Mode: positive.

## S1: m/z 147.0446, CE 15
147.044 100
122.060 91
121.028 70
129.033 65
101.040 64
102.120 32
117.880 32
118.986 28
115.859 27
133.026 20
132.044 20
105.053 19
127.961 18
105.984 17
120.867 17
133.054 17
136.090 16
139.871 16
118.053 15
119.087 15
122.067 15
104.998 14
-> Ion formula probably C9H7O2+. Much of the strong signal is not assigned to this ion. Retention 125 s.

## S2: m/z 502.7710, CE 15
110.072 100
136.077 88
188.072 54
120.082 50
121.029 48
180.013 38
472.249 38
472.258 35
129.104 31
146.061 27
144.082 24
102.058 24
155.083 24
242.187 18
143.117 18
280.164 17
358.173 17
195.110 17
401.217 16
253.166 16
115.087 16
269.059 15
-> By mass alone: 144.082 C10H10N+, 136.077 C8H10NO+, 129.104 C6H13N2O+, 120.082 C8H10N+, 115.087 C5H11N2O+. Often a marker: 136.077 (tyrosine immonium), 120.082 (phenylalanine immonium); isomers are possible. Retention 120 s.

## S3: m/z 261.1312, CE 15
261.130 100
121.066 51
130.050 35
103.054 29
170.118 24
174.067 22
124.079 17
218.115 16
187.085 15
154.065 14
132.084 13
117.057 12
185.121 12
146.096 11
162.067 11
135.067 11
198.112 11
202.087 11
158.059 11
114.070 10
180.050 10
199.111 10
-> By mass alone: 121.066 C8H9O+, 103.054 C8H7+. Retention 120 s.

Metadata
Mass spectrometer: Waters SYNAPT G2-S
